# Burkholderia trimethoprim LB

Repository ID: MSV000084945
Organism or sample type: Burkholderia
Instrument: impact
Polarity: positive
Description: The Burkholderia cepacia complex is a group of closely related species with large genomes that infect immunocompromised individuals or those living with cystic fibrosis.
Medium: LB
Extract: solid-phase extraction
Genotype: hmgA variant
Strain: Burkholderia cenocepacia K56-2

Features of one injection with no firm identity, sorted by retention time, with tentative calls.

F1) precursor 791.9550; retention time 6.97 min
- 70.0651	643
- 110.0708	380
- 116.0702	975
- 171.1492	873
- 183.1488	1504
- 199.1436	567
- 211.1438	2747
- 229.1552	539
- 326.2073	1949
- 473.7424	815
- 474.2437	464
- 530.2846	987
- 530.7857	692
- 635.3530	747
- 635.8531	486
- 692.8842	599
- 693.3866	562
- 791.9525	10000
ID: Fragments with one fitting formula: 171.1492 C9H19N2O+, 116.0702 C5H10NO2+, 110.0708 C5H8N3+, 70.0651 C4H8N+.

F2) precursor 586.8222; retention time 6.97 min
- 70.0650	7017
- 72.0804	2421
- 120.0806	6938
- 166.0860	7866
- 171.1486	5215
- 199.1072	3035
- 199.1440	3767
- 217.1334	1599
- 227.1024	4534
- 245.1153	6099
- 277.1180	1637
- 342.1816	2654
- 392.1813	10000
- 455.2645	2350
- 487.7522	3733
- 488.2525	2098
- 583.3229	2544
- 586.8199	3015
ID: Fragments with one fitting formula: 171.1486 C9H19N2O+, 72.0804 C4H10N+, 70.0650 C4H8N+.

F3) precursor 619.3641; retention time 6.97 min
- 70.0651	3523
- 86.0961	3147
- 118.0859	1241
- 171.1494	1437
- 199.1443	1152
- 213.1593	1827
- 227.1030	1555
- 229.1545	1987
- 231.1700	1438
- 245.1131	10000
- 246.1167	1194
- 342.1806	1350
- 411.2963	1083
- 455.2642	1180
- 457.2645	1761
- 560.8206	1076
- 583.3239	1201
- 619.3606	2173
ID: Fragments with one fitting formula: 171.1494 C9H19N2O+, 118.0859 C5H12NO2+, 86.0961 C5H12N+, 70.0651 C4H8N+.

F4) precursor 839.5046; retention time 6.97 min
- 70.0646	1222 "C4H8N+"
- 116.0704	581 "C5H10NO2+"
- 127.0866	693 "C6H11N2O+"
- 155.0815	1731 "C7H11N2O2+"
- 183.1490	2739
- 211.1439	3369 "C11H19N2O2+"
- 217.1332	919 "C13H17N2O+"
- 229.1547	967 "C11H21N2O3+"
- 245.1146	2563 "C11H13N6O+"
- 284.1391	762 "C16H18N3O2+"
- 302.1499	1079 "C16H20N3O3+"
- 310.2126	4170 "C16H28N3O3+"
- 311.2155	638
- 399.2027	858
- 423.2961	721
- 484.2925	612 "C26H38N5O4+"
- 512.2889	600
- 839.5020	10000 "C43H67N8O9+ precursor"
ID: Likely formula C43H66N8O9 ([M+H]+, ion C43H67N8O9+). Estimated probability 0.76.

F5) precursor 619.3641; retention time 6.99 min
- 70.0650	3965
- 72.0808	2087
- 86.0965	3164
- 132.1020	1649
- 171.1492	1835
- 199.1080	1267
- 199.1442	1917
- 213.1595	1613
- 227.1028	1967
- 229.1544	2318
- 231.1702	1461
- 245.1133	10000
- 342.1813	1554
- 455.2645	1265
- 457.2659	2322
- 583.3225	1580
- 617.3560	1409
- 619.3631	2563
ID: Fragments with one fitting formula: 171.1492 C9H19N2O+, 132.1020 C6H14NO2+, 86.0965 C5H12N+, 72.0808 C4H10N+, 70.0650 C4H8N+.

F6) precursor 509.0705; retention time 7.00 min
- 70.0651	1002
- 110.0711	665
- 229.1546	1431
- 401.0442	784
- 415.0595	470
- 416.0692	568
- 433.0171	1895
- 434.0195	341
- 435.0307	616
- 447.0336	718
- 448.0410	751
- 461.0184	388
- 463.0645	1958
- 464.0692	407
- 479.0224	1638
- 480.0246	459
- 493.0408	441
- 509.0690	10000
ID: Neutral losses: CH2O2 to 463.0645. Fragments with one fitting formula: 110.0711 C5H8N3+, 70.0651 C4H8N+.

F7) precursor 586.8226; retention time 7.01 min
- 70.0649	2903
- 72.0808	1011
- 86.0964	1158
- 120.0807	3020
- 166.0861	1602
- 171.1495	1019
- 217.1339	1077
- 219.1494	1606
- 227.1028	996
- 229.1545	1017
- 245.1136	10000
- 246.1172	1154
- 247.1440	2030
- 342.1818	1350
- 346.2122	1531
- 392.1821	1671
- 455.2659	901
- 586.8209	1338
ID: Fragments with one fitting formula: 171.1495 C9H19N2O+, 86.0964 C5H12N+, 72.0808 C4H10N+, 70.0649 C4H8N+.

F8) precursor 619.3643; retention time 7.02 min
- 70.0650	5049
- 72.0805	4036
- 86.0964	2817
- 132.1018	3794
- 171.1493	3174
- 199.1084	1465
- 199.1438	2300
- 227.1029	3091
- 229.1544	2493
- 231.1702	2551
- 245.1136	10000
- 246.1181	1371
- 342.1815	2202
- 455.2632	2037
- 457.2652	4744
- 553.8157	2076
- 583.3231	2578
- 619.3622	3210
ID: Fragments with one fitting formula: 171.1493 C9H19N2O+, 132.1018 C6H14NO2+, 86.0964 C5H12N+, 72.0805 C4H10N+, 70.0650 C4H8N+.

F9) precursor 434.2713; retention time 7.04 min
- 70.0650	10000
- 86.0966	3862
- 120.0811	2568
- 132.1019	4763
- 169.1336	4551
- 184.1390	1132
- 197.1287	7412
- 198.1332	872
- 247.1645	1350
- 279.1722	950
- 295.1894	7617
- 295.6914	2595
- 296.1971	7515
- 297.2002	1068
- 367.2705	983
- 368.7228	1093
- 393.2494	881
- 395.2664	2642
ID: Fragments with one fitting formula: 169.1336 C9H17N2O+, 132.1019 C6H14NO2+, 86.0966 C5H12N+, 70.0650 C4H8N+.

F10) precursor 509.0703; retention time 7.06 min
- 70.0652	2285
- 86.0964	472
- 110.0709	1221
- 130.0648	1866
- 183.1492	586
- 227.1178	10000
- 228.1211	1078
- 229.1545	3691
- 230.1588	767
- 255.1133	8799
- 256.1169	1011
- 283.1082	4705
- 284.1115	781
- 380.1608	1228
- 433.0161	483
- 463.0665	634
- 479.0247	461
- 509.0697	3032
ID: Fragments with one fitting formula: 130.0648 C9H8N+, 110.0709 C5H8N3+, 70.0652 C4H8N+.

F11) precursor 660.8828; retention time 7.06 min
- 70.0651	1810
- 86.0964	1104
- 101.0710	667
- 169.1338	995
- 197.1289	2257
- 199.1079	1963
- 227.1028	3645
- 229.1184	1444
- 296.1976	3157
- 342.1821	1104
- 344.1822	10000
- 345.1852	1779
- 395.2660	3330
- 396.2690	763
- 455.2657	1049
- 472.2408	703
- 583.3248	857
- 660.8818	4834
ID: Fragments with one fitting formula: 169.1338 C9H17N2O+, 101.0710 C4H9N2O+, 86.0964 C5H12N+, 70.0651 C4H8N+.

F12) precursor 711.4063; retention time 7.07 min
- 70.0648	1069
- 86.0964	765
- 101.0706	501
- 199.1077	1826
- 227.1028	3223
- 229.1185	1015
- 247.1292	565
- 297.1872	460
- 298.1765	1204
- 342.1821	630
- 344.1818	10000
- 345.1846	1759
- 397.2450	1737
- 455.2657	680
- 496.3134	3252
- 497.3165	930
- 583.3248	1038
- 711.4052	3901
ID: Fragments with one fitting formula: 101.0706 C4H9N2O+, 86.0964 C5H12N+, 70.0648 C4H8N+.

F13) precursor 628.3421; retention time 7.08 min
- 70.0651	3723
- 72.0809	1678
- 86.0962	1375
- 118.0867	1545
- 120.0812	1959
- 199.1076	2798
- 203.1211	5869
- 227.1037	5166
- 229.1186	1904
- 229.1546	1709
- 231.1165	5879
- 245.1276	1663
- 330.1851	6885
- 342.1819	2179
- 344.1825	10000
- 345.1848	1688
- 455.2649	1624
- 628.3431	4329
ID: Fragments with one fitting formula: 118.0867 C5H12NO2+, 86.0962 C5H12N+, 72.0809 C4H10N+, 70.0651 C4H8N+.

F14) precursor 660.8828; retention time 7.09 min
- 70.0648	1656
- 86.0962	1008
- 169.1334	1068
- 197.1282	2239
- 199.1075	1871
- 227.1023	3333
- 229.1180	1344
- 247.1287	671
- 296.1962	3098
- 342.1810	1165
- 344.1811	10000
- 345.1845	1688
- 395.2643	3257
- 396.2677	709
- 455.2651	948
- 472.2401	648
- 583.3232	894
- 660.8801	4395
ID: Fragments with one fitting formula: 169.1334 C9H17N2O+, 86.0962 C5H12N+, 70.0648 C4H8N+.

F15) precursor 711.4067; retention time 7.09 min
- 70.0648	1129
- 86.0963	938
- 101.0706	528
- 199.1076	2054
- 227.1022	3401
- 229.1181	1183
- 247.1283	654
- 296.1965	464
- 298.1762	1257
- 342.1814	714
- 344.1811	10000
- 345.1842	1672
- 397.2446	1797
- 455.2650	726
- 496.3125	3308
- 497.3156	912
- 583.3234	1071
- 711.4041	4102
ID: Fragments with one fitting formula: 101.0706 C4H9N2O+, 86.0963 C5H12N+, 70.0648 C4H8N+.
